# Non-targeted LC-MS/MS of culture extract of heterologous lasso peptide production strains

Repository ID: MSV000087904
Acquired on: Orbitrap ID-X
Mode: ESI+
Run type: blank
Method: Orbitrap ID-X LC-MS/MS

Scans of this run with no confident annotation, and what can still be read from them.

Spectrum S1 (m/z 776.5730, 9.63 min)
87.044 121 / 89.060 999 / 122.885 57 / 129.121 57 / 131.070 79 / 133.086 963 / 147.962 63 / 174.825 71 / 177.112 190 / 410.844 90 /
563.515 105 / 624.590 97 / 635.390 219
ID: Best ion formula, uncertain: C38H82NO14+. (p = 0.59).
Assigned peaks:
  131.070 = C6H11O3+
  89.060 = C4H9O2+
  87.044 = C4H7O2+
Ranked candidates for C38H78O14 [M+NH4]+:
  CCCCCCCCCCCCOCCOCCOCCOCCOCCOCCOCCOCCOCCOCCOCCOCCOCCO 46%
  other 54%

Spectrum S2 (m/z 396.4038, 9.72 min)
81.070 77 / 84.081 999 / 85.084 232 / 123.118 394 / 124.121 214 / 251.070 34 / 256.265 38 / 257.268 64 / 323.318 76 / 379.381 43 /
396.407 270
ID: Low-mass fragments fit 84.081 C5H10N+, 81.070 C6H9+. Formula: undetermined. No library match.

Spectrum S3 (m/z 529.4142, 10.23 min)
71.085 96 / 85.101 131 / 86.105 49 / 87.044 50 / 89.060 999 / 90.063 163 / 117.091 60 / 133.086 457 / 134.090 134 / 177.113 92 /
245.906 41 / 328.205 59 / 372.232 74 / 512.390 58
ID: [M+NH4]+ of C26H54O9; a weak lead is CCCCCCCCCCOCCOCCOCCOCCOCCOCCOCCOCCO or something close to it. Class: Organooxygen compounds. The selected precursor is its M+1 isotope peak. (p = 0.58)

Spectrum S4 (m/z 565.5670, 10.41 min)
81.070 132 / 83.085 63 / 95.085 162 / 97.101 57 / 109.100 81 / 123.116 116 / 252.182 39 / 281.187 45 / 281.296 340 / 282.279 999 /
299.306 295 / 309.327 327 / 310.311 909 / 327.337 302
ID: Likely N-[2-(hexadecanoylamino)ethyl]octadecanamide, CCCCCCCCCCCCCCCCCC(=O)NCCNC(=O)CCCCCCCCCCCCCCC or a close isomer (C36H72N2O2, [M+H]+). (p = 0.72).
Assigned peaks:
  327.337 = C20H43N2O+
  310.311 = C20H40NO+
  309.327 = C20H41N2+
  299.306 = C18H39N2O+
  282.279 = C18H36NO+
  281.296 = C18H37N2+
  123.116 = C9H15+
  109.100 = C8H13+
  97.101 = C7H13+
  95.085 = C7H11+
  83.085 = C6H11+
  81.070 = C6H9+
Ranked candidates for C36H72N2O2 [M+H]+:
  N-[2-(hexadecanoylamino)ethyl]octadecanamide, CCCCCCCCCCCCCCCCCC(=O)NCCNC(=O)CCCCCCCCCCCCCCC 72%
  other 28%

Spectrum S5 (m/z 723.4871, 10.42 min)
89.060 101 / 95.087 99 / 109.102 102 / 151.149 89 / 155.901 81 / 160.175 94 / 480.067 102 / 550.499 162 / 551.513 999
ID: Best ion formula, uncertain: C35H72NaO13+. This ion alone may not settle the call.

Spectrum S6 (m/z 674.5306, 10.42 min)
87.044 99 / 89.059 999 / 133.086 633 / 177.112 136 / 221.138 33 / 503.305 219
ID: Low-mass fragments fit 89.059 C4H9O2+, 87.044 C4H7O2+. Formula: undetermined. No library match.

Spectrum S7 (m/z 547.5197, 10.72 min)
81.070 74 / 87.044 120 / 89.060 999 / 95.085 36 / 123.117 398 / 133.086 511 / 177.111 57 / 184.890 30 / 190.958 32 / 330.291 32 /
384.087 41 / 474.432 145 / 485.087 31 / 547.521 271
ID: Low-mass fragments fit 123.117 C9H15+, 89.060 C4H9O2+, 87.044 C4H7O2+, 81.070 C6H9+. Formula: undetermined. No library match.

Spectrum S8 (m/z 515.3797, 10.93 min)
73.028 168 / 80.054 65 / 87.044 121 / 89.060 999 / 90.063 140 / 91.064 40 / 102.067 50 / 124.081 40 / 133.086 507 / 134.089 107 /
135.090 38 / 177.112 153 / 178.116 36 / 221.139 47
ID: Low-mass fragments fit 89.060 C4H9O2+, 87.044 C4H7O2+, 73.028 C3H5O2+. Formula: undetermined. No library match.
